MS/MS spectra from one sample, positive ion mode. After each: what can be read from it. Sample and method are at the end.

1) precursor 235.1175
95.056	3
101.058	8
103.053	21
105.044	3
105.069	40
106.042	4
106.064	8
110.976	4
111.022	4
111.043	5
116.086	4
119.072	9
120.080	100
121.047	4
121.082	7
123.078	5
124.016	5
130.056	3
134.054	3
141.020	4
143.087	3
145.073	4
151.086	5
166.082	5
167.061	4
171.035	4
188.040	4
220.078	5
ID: Ranked ion formulas (unconfirmed): C11H15N4O2+, score 0.66. Under C11H15N4O2+: assigned ions: 151.086 C8H11N2O+, 111.043 C6H7O2+, 106.064 C7H8N+, 105.069 C8H9+, 103.053 C8H7+, 101.058 C5H9O2+. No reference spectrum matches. RT 6.1 min.

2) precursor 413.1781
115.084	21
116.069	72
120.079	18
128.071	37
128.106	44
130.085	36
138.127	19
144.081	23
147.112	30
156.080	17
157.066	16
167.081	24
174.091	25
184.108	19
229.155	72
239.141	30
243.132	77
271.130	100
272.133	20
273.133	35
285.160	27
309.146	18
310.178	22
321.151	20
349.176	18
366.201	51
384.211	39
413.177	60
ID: Small ions: 138.127 C9H16N+, 116.069 C5H10NO2+, 115.084 C5H11N2O+. Ranked ion formulas (unconfirmed): C21H25N4O5+, score 0.11. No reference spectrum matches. RT 6.1 min.

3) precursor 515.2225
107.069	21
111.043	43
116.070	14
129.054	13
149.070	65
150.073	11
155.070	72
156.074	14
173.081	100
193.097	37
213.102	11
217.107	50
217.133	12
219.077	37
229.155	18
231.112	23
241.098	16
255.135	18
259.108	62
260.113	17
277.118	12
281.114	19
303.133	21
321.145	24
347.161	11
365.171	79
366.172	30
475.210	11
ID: Small ions: 116.070 C5H10NO2+, 107.069 C4H11O3+. No formula scored well. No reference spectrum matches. RT 6.2 min.

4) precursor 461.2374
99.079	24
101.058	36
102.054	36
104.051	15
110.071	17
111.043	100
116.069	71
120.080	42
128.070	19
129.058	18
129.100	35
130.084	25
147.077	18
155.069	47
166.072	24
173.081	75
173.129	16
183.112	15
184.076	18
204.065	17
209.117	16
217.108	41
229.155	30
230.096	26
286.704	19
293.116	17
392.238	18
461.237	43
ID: Small ions: 116.069 C5H10NO2+, 102.054 C4H8NO2+. No formula scored well. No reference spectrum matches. RT 6.3 min.

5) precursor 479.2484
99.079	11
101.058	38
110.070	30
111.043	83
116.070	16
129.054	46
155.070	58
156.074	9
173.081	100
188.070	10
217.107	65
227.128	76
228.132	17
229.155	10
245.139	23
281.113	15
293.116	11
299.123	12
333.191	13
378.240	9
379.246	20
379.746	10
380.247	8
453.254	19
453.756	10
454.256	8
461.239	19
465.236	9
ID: Precursor loses H2O to 461.239, C6H10O4 to 333.191. Small ions: 116.070 C5H10NO2+. Ranked ion formulas (unconfirmed): C28H35N2O5+, score 0.24. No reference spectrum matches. RT 6.4 min.

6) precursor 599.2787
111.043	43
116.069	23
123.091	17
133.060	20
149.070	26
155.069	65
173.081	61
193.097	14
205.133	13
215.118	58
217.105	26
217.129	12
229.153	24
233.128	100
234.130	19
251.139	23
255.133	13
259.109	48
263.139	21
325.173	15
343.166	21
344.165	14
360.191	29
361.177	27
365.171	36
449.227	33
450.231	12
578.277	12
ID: Small ions: 116.069 C5H10NO2+. Ranked ion formulas (unconfirmed): C28H43N2O12+, score 0.35. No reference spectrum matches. RT 6.5 min.

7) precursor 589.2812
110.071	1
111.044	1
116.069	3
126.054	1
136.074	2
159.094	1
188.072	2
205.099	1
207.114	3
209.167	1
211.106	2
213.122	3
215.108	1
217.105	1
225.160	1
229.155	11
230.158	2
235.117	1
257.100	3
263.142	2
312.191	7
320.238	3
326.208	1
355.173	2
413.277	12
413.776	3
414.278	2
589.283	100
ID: Small ions: 116.069 C5H10NO2+. No formula scored well. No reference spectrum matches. RT 6.5 min.

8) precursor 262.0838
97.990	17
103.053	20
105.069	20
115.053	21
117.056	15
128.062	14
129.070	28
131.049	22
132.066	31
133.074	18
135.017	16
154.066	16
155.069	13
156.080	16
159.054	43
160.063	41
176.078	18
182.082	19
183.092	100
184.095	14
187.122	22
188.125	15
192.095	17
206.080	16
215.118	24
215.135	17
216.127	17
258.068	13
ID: Ranked ion formulas (unconfirmed): C9H16N3O4S+, score 0.12. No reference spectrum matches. RT 6.6 min.

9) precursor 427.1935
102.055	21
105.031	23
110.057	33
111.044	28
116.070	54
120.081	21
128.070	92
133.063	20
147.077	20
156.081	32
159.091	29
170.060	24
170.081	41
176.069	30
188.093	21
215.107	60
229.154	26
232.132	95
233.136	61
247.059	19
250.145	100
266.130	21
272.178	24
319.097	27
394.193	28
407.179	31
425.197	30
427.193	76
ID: Small ions: 116.070 C5H10NO2+, 102.055 C4H8NO2+. Ranked ion formulas (unconfirmed): C22H27N4O5+, score 0.09. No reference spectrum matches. RT 7.0 min.

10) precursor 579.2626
101.059	5	C5H9O2+
111.043	22	C6H7O2+
129.054	7	C6H9O3+
155.070	66	C8H11O3+
156.073	5
173.081	100	C8H13O4+
174.084	9
199.097	4	C10H15O4+
217.107	97	C10H17O5+
218.111	9
235.117	3
261.133	6	C12H21O6+
323.169	2
327.144	4
345.154	9	C16H25O8+
389.181	21	C18H29O9+
390.184	4
433.207	34	C20H33O10+
434.210	8
561.253	5	C26H41O13+ (loss of H2O)
ID: Ion C26H43O14+, likely [M+H]+ of C26H42O14; structure open. (p = 0.72). RT 7.0 min.
Structure candidates for C26H42O14 [M+H]+, most likely first: O=C(O)CCCCC(=O)OCCOCCOC(=O)CCCCC(=O)OCCOCCOC(=O)CCCCC(=O)O (in silico): 0.18; none of these: 0.82

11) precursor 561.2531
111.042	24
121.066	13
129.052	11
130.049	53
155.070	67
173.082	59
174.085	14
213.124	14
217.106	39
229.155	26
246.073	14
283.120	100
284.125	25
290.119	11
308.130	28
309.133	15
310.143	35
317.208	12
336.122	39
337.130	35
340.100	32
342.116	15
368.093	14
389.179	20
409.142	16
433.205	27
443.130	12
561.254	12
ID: No formula scored well. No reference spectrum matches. RT 7.0 min.

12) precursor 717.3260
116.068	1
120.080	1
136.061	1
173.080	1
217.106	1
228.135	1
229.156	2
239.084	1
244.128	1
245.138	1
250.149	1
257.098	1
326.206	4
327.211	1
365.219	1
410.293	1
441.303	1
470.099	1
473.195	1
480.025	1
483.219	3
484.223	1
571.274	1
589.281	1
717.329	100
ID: Precursor loses C6H10O4 to 571.274. Small ions: 116.068 C5H10NO2+. No formula scored well. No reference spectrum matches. RT 7.3 min.

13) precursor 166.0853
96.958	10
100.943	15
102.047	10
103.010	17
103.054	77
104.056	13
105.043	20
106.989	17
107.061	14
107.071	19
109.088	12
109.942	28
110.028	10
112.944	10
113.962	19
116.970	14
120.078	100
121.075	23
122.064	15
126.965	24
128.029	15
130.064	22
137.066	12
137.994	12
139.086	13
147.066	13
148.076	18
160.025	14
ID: Ion C9H12NO2+, likely [M+H]+ of C9H11NO2; structure open. Much of the strong signal is not assigned to this ion. RT 7.5 min.

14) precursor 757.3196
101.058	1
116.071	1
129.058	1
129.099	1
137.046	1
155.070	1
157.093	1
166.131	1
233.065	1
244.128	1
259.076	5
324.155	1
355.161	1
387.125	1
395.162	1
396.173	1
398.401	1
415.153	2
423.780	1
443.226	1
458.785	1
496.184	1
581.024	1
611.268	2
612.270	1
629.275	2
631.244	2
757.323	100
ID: Precursor loses C6H10O4 to 611.268. Small ions: 116.071 C5H10NO2+. No formula scored well. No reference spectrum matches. RT 7.8 min.

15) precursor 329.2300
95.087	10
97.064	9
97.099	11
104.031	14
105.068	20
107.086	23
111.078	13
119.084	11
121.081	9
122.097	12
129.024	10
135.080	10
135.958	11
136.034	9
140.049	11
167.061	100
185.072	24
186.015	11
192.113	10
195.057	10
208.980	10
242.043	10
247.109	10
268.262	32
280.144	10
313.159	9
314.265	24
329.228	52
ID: Small ions: 122.097 C8H12N+, 107.086 C8H11+, 95.087 C7H11+. No formula scored well. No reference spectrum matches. RT 9.1 min.

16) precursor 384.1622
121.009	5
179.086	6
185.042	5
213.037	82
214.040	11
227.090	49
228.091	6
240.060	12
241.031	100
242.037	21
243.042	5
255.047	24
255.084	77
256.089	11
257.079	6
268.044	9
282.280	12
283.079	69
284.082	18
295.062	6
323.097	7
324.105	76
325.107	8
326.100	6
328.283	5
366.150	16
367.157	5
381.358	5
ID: Precursor loses H2O to 366.150. Ranked ion formulas (unconfirmed): C22H26NO3S+, score 0.16. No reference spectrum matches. RT 9.8 min.

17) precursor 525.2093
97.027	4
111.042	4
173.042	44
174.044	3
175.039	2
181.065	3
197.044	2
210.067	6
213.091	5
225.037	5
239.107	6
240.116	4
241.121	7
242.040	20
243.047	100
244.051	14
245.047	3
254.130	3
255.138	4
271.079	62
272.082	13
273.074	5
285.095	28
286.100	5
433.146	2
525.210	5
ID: Ranked ion formulas (unconfirmed): C29H33O9+, score 0.27. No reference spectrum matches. RT 11.4 min.

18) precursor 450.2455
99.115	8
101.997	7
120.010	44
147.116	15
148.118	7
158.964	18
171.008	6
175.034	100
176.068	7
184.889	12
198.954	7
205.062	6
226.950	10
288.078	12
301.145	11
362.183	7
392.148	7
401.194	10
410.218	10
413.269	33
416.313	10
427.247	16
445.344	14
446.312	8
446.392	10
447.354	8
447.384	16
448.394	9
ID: Small ions: 147.116 C11H15+, 99.115 C7H15+. No formula scored well. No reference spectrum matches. RT 14.5 min.

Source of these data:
Sample origin: Photorhabdus or Xenorhabdus
Instrument: impact
Preparation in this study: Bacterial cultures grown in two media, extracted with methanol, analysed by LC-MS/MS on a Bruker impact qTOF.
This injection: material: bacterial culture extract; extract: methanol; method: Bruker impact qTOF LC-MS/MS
Project: PhotoXeno Thai screen
